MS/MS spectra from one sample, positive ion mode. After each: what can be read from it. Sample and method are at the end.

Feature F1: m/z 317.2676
Major | 67.055 [C5H7+], 69.070 [C5H9+], 81.070 [C6H9+], 83.086 [C6H11+], 95.085 [C7H11+], 97.101 [C7H13+], 109.101 [C8H13+], 111.117 [C8H15+], 121.101 [C9H13+], 135.117 [C10H15+], 149.133 [C11H17+], 245.226 [C18H29+ (loss of H8O4)], 263.237 [C18H31O+ (loss of 3 H2O)], 281.247 [C18H33O2+ (loss of 2 H2O)]
Moderate | 55.055 [C4H7+], 57.070 [C4H9+], 60.045, 93.070 [C7H9+], 107.085 [C8H11+], 119.085 [C9H11+], 123.117 [C9H15+], 133.101 [C10H13+], 147.117 [C11H15+], 151.111 [C10H15O+], 161.133 [C12H17+], 163.148 [C12H19+], 175.148, 249.184
What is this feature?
[M+H]+ of C18H36O4; probably 9,10-Dihydroxystearic acid, CCCCCCCCC(O)C(O)CCCCCCCC(=O)O or a near isomer. Likely class: Fatty Acyls. Estimated probability 0.84. tR 271 s.

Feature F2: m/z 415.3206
Major | 85.029 [C4H5O2+], 95.086 [C7H11+], 118.086, 397.310 [C27H41O2+ (loss of H2O)], 415.321 [precursor]
Moderate | 60.081, 67.055 [C5H7+], 69.070 [C5H9+], 81.070 [C6H9+], 93.070 [C7H9+], 97.101 [C7H13+], 105.070 [C8H9+], 107.086 [C8H11+], 109.101 [C8H13+], 119.085 [C9H11+], 121.101 [C9H13+], 123.117 [C9H15+], 133.101 [C10H13+], 135.117 [C10H15+], 145.101 [C11H13+], 147.117 [C11H15+], 149.132 [C11H17+], 159.117 [C12H15+], 161.132 [C12H17+], 173.132 [C13H17+], 201.164 [C15H21+], 215.180 [C16H23+], 398.315
Best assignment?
Composition C27H43O3+; not identified further. Likely class: Steroids and steroid derivatives. This scan alone may not settle the call. Estimated probability 0.98. tR 271 s.

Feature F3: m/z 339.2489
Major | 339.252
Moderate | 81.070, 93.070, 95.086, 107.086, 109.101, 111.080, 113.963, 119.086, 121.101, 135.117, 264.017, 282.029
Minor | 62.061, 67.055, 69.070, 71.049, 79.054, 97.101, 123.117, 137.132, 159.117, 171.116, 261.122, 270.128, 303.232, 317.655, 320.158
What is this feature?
Small ions: 137.132 C10H17+, 135.117 C10H15+, 123.117 C9H15+, 121.101 C9H13+, 119.086 C9H11+, 109.101 C8H13+, 107.086 C8H11+, 97.101 C7H13+, 95.086 C7H11+, 93.070 C7H9+, 81.070 C6H9+, 79.054 C6H7+, 69.070 C5H9+, 67.055 C5H7+, 62.061 C2H8NO+. No confident formula. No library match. tR 271 s.

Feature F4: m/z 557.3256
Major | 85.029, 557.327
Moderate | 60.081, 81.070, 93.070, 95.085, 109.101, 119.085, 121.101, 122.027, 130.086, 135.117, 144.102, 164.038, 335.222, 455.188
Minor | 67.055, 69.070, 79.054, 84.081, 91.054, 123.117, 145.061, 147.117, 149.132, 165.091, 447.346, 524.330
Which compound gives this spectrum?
Small ions: 135.117 C10H15+, 121.101 C9H13+, 119.085 C9H11+, 109.101 C8H13+, 95.085 C7H11+, 93.070 C7H9+, 85.029 C4H5O2+, 81.070 C6H9+, 60.081 C3H10N+. Often a marker: 85.029 (the acylcarnitine marker); isomers are possible. Formula candidates: C28H49N2O7S+ (score 0.11, explains 97%). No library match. tR 275 s.

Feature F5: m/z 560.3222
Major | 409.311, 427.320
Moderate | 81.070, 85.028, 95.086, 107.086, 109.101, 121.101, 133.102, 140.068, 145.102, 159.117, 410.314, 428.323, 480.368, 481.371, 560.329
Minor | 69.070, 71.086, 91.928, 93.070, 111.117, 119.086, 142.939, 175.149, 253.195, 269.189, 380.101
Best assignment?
Composition C28H50NO8S+; not identified further. tR 275 s.

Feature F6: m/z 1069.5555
Major | 85.029 [C4H5O2+], 95.086 [C7H11+], 127.039 [C6H7O3+], 141.018 [C6H5O4+], 145.050 [C6H9O4+], 201.164 [C15H21+], 203.179 [C15H23+], 423.362 [C30H47O+]
Moderate | 71.049 [C4H7O+], 101.023 [C4H5O3+], 107.086 [C8H11+], 109.101 [C8H13+], 119.085 [C9H11+], 121.101 [C9H13+], 129.055 [C6H9O3+], 133.101 [C10H13+], 135.117 [C10H15+], 147.117 [C11H15+], 149.133 [C11H17+], 161.133 [C12H17+], 163.148 [C12H19+], 175.148 [C13H19+], 177.164 [C13H21+], 189.164 [C14H21+], 215.180 [C16H23+], 217.195 [C16H25+], 405.352 [C30H45+], 424.366
Which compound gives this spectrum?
[M+H]+ of C54H84O21; probably Soyasaponin bg, CC1=C(O)C(=O)CC(OC2CC(C)(C)CC3C4=CCC5C6(C)CCC(OC7OC(C(=O)O)C(O)C(O)C7OC7OC(CO)C(O)C(O)C7OC7OC(C)C(O)C(O)C7O)C(C)(CO)C6CCC5(C)C4(C)CCC23C)O1 or a near isomer. Estimated probability 0.90. tR 276 s.
Ranked candidates: Soyasaponin bg, CC1=C(O)C(=O)CC(OC2CC(C)(C)CC3C4=CCC5C6(C)CCC(OC7OC(C(=O)O)C(O)C(O)C7OC7OC(CO)C(O)C(O)C7OC7OC(C)C(O)C(O)C7O)C(C)(CO)C6CCC5(C)C4(C)CCC23C)O1 as [M+H]+, p=0.21; Primulic acid, CC1OC(OC2C(OC3CCC4(C)C(CCC5(C)C4CC=C4C6CC(C)(C)CCC6(CO)C(O)CC45C)C3(C)C)OC(C(=O)O)C(OC3OC(COC4OC(CO)C(O)C(O)C4O)C(O)C(O)C3O)C2O)C(O)C(O)C1O as [M+H-2H2O]+, p=0.03; not listed, p=0.76

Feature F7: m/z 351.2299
Major | 67.055 [C5H7+], 81.070 [C6H9+], 95.086 [C7H11+], 109.101 [C8H13+], 123.117 [C9H15+], 279.231
Moderate | 69.070 [C5H9+], 71.049 [C4H7O+], 83.086 [C6H11+], 93.070 [C7H9+], 97.101 [C7H13+], 105.070 [C8H9+], 107.085 [C8H11+], 119.085 [C9H11+], 121.101 [C9H13+], 133.101 [C10H13+], 135.117 [C10H15+], 137.132 [C10H17+], 147.117 [C11H15+], 149.133 [C11H17+], 161.133 [C12H17+], 165.127 [C11H17O+], 179.143 [C12H19O+], 243.211 [C18H27+], 261.221, 270.138, 280.235, 320.169
What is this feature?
Ion formula probably C24H31O2+. May be an in-source fragment. Estimated probability 0.74. tR 278 s.

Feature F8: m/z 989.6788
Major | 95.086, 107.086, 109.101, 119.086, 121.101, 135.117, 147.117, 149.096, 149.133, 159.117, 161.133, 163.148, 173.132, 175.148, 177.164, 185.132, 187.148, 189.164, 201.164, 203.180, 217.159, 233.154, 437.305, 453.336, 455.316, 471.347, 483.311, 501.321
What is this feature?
Small ions: 173.132 C13H17+, 163.148 C12H19+, 161.133 C12H17+, 159.117 C12H15+, 149.133 C11H17+, 147.117 C11H15+, 135.117 C10H15+, 121.101 C9H13+, 119.086 C9H11+, 109.101 C8H13+, 107.086 C8H11+, 95.086 C7H11+. No confident formula. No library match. tR 278 s.

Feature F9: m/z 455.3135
Major | 95.085 [C7H11+], 107.085 [C8H11+], 109.101 [C8H13+], 121.101 [C9H13+], 140.068, 149.096 [C10H13O+], 159.117 [C12H15+], 175.148 [C13H19+], 187.148 [C14H19+]
Moderate | 81.070 [C6H9+], 93.070 [C7H9+], 119.086 [C9H11+], 123.080 [C8H11O+], 133.101 [C10H13+], 135.117 [C10H15+], 145.101 [C11H13+], 147.117 [C11H15+], 149.133 [C11H17+], 161.133 [C12H17+], 163.148 [C12H19+], 171.117 [C13H15+], 173.133 [C13H17+], 185.132 [C14H17+], 189.164 [C14H21+], 191.143 [C13H19O+], 201.164 [C15H21+], 437.303 [C29H41O3+ (loss of H2O)], 455.313 [precursor]
What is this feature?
Composition C29H43O4+; not identified further. Estimated probability 0.99. tR 281 s.

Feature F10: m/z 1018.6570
Major | 455.317 [C29H43O4+], 483.310 [C30H43O5+], 501.321 [C30H45O6+]
Moderate | 95.085 [C7H11+], 109.101 [C8H13+], 135.117 [C10H15+], 147.117 [C11H15+], 149.096 [C10H13O+], 159.117 [C12H15+], 161.133 [C12H17+], 162.055 [C9H8NO2+], 173.132 [C13H17+], 175.148 [C13H19+], 185.133 [C14H17+], 187.148 [C14H19+], 199.148 [C15H19+], 201.163 [C15H21+], 203.143 [C14H19O+], 217.158 [C15H21O+], 221.154 [C14H21O2+], 231.138 [C15H19O2+], 233.154 [C15H21O2+], 419.295 [C29H39O2+], 437.305 [C29H41O3+], 456.318, 465.299 [C30H41O4+], 484.314, 502.324
Which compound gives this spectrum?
C60H92NO12+; most likely C30H44O6 as [2M+NH4]+. No structure assigned. This ion alone may not settle the call. Estimated probability 0.72. tR 282 s.

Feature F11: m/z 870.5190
Major | 85.029 [C4H5O2+], 97.028 [C5H5O2+], 105.018 [C3H5O4+], 109.028 [C6H5O2+], 127.039 [C6H7O3+]
Moderate | 69.034 [C4H5O+], 81.034 [C5H5O+], 83.049 [C5H7O+], 87.008 [C3H3O3+], 95.085 [C7H11+], 99.044 [C5H7O2+], 109.101 [C8H13+], 111.044 [C6H7O2+], 145.050 [C6H9O4+], 159.029 [C6H7O5+], 169.050 [C8H9O4+], 187.060 [C8H11O5+], 189.039 [C7H9O6+], 213.039 [C9H9O6+], 231.050 [C9H11O7+], 237.076 [C12H13O5+], 247.081 [C10H15O7+], 249.060 [C9H13O8+], 273.060 [C11H13O8+], 359.096 [C15H19O10+], 423.362 [C30H47O+]
Minor | 128.043, 175.148 [C13H19+]
Which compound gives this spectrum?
C45H76NO15+; most likely C45H72O15 as [M+NH4]+. No structure assigned. Likely class: Prenol lipids. This scan alone may not settle the call. Estimated probability 0.87. tR 283 s.

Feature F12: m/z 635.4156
Major | 95.086 [C7H11+], 109.101 [C8H13+], 141.018 [C6H5O4+], 203.179 [C15H23+], 423.362 [C30H47O+]
Moderate | 81.070 [C6H9+], 107.086 [C8H11+], 119.086 [C9H11+], 121.101 [C9H13+], 123.117 [C9H15+], 133.101 [C10H13+], 135.117 [C10H15+], 147.117 [C11H15+], 149.133 [C11H17+], 159.029 [C6H7O5+], 161.132 [C12H17+], 163.148 [C12H19+], 175.148 [C13H19+], 177.164 [C13H21+], 189.164 [C14H21+], 201.164 [C15H21+], 215.180 [C16H23+], 217.195 [C16H25+], 219.175 [C15H23O+], 229.195 [C17H25+], 247.206 [C17H27O+], 424.367, 441.373 [C30H49O2+]
Best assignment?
C36H59O9+; most likely C36H58O9 as [M+H]+. No structure assigned. Estimated probability 0.89. tR 286 s.
Ranked candidates for C36H58O9 [M+H]+: soyasapogenol B 3-O-beta-glucuronide, CC1(C)CC(O)C2(C)CCC3(C)C(=CCC4C5(C)CCC(OC6OC(C(=O)O)C(O)C(O)C6O)C(C)(CO)C5CCC43C)C2C1, p=0.17; not listed, p=0.83

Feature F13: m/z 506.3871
Major | 151.075 [C9H11O2+], 165.091 [C10H13O2+], 191.107 [C12H15O2+]
Moderate | 67.055 [C5H7+], 69.070 [C5H9+], 76.022, 81.070 [C6H9+], 91.054 [C7H7+], 93.070 [C7H9+], 95.086 [C7H11+], 105.070 [C8H9+], 107.086 [C8H11+], 109.101 [C8H13+], 119.086 [C9H11+], 121.101 [C9H13+], 123.117 [C9H15+], 125.096 [C8H13O+], 133.101 [C10H13+], 135.117 [C10H15+], 143.107 [C8H15O2+], 145.101 [C11H13+], 147.117 [C11H15+], 159.117 [C12H15+], 162.022, 179.048, 192.110, 201.163 [C15H21+], 205.122 [C13H17O2+]
What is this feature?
Ion formula probably C30H52NO5+. This scan alone may not settle the call. Estimated probability 0.77. tR 288 s.

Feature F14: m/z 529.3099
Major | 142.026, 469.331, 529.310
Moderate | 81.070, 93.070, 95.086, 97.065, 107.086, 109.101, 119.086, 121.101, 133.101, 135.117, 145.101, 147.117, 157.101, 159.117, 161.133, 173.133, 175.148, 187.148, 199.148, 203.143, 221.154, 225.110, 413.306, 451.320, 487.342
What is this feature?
Small ions: 173.133 C13H17+, 161.133 C12H17+, 159.117 C12H15+, 157.101 C12H13+, 147.117 C11H15+, 145.101 C11H13+, 135.117 C10H15+, 133.101 C10H13+, 121.101 C9H13+, 119.086 C9H11+, 109.101 C8H13+, 107.086 C8H11+, 95.086 C7H11+, 93.070 C7H9+, 81.070 C6H9+. Formula candidates: C30H45N2O4S+ (score 0.29, explains 96%). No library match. tR 288 s.

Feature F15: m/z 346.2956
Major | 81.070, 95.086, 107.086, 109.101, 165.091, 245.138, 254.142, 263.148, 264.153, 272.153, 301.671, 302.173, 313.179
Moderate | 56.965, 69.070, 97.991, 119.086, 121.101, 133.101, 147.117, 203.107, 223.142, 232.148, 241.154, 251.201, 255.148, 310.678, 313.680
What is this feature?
Composition C19H40NO4+; not identified further. This scan alone may not settle the call. Some main peaks are unassigned, so the spectrum may be mixed. tR 289 s.

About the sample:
Source: Mus musculus
Acquired on: Q Exactive
Preparation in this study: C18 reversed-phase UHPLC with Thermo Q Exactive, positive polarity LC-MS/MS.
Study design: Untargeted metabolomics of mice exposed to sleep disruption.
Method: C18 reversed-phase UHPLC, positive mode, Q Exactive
Treatment: sleep disruption (group not specified)
Strain: C57BL/6N
Study: ONR MouseStudy
Keywords: Sleep disruption
